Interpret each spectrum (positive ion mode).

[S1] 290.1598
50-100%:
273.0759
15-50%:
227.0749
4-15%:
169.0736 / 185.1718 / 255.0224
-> Composition C13H24NO6+; not identified further. This scan alone may not settle the call. Much of the strong signal is not assigned to this ion. Eluted at 133 s.

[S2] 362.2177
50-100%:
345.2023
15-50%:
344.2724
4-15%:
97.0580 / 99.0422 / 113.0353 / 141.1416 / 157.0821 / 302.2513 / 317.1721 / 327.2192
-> Composition C17H32NO7+; not identified further. This scan alone may not settle the call. Much of the strong signal is not assigned to this ion. Eluted at 135 s.

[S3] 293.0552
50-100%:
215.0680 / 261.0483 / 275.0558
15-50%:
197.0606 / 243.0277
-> Reads as inorganic or metal-containing ion. This scan alone may not settle the call. (p = 0.78). Eluted at 140 s.

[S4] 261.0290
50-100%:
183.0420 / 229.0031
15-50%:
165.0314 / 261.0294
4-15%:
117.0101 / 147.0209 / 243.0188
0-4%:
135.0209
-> Reads as calcium adduct ion (CaC8H13O7+). (p = 0.67). Eluted at 141 s.

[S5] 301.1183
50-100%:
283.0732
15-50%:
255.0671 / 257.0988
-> Composition C16H17N2O4+; not identified further. This scan alone may not settle the call. Much of the strong signal is not assigned to this ion. Eluted at 143 s.

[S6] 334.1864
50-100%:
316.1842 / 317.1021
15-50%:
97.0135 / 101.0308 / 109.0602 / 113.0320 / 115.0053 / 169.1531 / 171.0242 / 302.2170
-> Composition C15H28NO7+; not identified further. This scan alone may not settle the call. Much of the strong signal is not assigned to this ion. Eluted at 144 s.

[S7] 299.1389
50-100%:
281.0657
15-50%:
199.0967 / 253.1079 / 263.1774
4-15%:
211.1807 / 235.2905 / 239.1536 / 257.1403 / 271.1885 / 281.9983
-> Tentative composition C17H19N2O3+. This scan alone may not settle the call. Much of the strong signal is not assigned to this ion. Eluted at 145 s.

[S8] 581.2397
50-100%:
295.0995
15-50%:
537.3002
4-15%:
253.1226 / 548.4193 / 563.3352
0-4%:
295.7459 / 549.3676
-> Tentative composition C33H33N4O6+. Likely class: Tetrapyrroles and derivatives. This scan alone may not settle the call. (p = 0.73). Eluted at 146 s.
Peaks: 295.0995 C21H13NO+•; 253.1226 C17H17O2+

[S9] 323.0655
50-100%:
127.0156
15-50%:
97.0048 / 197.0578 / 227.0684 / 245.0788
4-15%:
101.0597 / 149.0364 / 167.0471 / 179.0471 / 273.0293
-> Tentative composition C8H21O9P2+. (p = 0.63). Eluted at 147 s.
Peaks: 273.0293 C7H15O7P2+ (CH6O2 lost); 227.0684 C7H16O6P+ (CH5O3P lost); 197.0578 C6H14O5P+ (C2H7O4P lost); 179.0471 C6H12O4P+ (C2H9O5P lost); 167.0471 C5H12O4P+ (C3H9O5P lost); 149.0364 C5H10O3P+ (C3H11O6P lost); 127.0156 C2H8O4P+ (C6H13O5P lost); 101.0597 C5H9O2+; 97.0048 CH6O3P+

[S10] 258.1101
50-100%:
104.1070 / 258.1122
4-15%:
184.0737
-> Ranked ion formulas (unconfirmed): C8H21NO6P+, score 0.70; C10H21KNO4+, score 0.15; C13H17NNaO3+, score 0.08. If C8H21NO6P+: fragments: 184.0737 C5H15NO4P+, 104.1070 C5H14NO+. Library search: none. Eluted at 148 s.

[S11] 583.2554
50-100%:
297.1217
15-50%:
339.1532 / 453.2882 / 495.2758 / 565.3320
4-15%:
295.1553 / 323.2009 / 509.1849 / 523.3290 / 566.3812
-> Tentative composition C33H35N4O6+. (p = 0.52). Eluted at 151 s.
Peaks: 509.1849 C31H27NO6+•; 495.2758 C31H35N4O2+ (C2O4 lost); 323.2009 C22H27O2+; 297.1217 C14H19NO6+•

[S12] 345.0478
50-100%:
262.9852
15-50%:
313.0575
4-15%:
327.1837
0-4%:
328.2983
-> Ranked ion formulas (unconfirmed): C8H20NaO9P2+, score 0.56; C12H14N2O8P+, score 0.27. Top candidate: [M+Na]+ of C8H20O9P2. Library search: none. Eluted at 153 s.

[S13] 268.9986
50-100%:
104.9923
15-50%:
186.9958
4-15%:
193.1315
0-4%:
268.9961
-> Reads as salt cluster ion (C6H9O6Na4+). (p = 0.97). Eluted at 155 s.

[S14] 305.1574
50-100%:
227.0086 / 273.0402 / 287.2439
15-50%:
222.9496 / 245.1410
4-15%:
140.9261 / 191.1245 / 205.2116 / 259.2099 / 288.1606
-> Composition C12H26NaO7+; not identified further. Another ion of the same compound would help confirm this. Much of the strong signal is not assigned to this ion. Eluted at 156 s.

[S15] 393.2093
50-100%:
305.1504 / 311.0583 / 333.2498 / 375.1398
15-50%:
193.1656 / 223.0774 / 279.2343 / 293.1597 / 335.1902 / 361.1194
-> Tentative composition C16H34NaO9+. Another ion of the same compound would help confirm this. Much of the strong signal is not assigned to this ion. Eluted at 158 s.

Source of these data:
MS platform: LTQ Velos ETD
Sample: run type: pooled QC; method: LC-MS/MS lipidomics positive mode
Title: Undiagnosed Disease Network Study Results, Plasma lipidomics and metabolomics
